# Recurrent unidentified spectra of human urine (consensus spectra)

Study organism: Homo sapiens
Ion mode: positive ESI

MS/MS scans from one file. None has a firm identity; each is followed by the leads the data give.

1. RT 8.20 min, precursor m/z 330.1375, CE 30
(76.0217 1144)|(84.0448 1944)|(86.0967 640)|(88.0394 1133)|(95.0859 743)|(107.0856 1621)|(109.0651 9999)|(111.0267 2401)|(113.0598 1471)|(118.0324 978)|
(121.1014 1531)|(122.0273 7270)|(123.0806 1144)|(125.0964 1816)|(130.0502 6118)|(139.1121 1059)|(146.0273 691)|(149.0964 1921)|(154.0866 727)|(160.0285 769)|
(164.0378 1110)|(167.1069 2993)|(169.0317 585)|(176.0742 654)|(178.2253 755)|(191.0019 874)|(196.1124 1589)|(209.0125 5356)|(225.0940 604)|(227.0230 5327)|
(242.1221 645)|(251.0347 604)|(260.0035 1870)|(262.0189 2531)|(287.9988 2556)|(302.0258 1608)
Ion C15H24NO5S+, likely [M+H]+ of C15H23NO5S; structure open. Class: Carboxylic acids and derivatives.
Peaks: 76.0217 C2H6NS+; 84.0448 C4H6NO+; 86.0967 C5H12N+; 88.0394 C3H6NO2+; 95.0859 C7H11+; 107.0856 C8H11+; 109.0651 C7H9O+; 111.0267 C6H7S+; 113.0598 C6H9O2+; 118.0324 C4H8NOS+; 121.1014 C9H13+; 122.0273 C3H8NO2S+; 123.0806 C8H11O+; 125.0964 C8H13O+; 130.0502 C5H8NO3+; 139.1121 C9H15O+; 146.0273 C5H8NO2S+; 149.0964 C10H13O+; 154.0866 C8H12NO2+; 164.0378 C5H10NO3S+; 167.1069 C10H15O2+; 169.0317 C8H9O2S+; 176.0742 C7H14NO2S+; 191.0019 C6H7O5S+; 196.1124 C14H14N+; 225.0940 C12H17O2S+; 242.1221 C12H20NO2S+

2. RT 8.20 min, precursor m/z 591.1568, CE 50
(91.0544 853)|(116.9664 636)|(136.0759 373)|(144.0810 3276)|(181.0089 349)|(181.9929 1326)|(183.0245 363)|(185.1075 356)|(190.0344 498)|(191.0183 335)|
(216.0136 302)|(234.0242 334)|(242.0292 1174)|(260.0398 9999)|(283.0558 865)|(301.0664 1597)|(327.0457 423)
Low-mass fragments fit 144.0810 C10H10N+, 91.0544 C7H7+. Formula: undetermined. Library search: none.

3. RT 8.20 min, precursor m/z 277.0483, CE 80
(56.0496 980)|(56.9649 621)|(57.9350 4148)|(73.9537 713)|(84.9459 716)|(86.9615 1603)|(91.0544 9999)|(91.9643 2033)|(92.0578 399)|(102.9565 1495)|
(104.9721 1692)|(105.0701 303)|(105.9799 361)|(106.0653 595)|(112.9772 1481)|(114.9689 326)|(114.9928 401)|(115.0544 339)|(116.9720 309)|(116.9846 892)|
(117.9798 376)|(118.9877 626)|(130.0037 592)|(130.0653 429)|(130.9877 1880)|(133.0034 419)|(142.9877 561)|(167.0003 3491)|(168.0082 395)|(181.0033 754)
Low-mass fragments fit 106.0653 C7H8N+, 91.0544 C7H7+, 56.0496 C3H6N+. Commonly read as 91.0544 (benzyl or tropylium), though other structures fit. Formula: undetermined. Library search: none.

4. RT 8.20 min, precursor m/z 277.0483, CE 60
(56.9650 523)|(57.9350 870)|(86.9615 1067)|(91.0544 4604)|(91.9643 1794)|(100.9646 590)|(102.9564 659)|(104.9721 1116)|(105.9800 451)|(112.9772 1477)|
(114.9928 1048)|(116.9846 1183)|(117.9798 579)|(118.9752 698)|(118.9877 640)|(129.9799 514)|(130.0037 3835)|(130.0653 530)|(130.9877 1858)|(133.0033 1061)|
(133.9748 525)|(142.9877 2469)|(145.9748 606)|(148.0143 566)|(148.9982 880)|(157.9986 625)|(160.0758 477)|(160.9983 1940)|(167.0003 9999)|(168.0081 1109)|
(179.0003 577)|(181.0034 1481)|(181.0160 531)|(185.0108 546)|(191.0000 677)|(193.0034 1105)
Low-mass fragments fit 130.0653 C9H8N+, 91.0544 C7H7+. Commonly read as 91.0544 (benzyl or tropylium), though other structures fit. Formula: undetermined. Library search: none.

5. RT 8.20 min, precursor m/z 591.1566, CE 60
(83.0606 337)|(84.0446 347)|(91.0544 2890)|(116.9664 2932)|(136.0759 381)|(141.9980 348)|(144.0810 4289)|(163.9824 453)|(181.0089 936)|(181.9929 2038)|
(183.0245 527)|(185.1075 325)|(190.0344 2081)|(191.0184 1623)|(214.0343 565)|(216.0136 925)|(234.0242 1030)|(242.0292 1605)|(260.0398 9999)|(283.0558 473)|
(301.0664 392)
Low-mass fragments fit 144.0810 C10H10N+, 91.0544 C7H7+. Commonly read as 91.0544 (benzyl or tropylium), though other structures fit. Formula: undetermined. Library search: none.

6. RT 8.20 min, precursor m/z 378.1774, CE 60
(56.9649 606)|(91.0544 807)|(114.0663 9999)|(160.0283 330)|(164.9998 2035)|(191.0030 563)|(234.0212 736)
Low-mass fragments fit 114.0663 C4H8N3O+, 91.0544 C7H7+. Formula: undetermined. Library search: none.

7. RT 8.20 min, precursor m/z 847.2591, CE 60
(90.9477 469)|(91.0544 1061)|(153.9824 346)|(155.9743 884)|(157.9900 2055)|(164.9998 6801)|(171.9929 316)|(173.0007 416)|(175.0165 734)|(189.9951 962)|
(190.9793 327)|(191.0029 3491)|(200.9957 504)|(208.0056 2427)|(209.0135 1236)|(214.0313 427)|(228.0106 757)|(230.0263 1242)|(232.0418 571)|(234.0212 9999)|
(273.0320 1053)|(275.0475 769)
Ion formula probably C44H43N6O8S2+.
Peaks: 91.0544 C7H7+; 157.9900 C5H4NO3S+; 208.0056 C7H4N4O2S+•; 209.0135 C7H5N4O2S+; 228.0106 C4H10N3O4S2+; 230.0263 C4H12N3O4S2+; 234.0212 C3H12N3O5S2+

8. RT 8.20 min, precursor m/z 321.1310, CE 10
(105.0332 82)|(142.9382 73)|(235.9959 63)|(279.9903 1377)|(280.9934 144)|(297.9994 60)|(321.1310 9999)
The ion is C12H26KO7+. Another ion of the same compound would help confirm this.
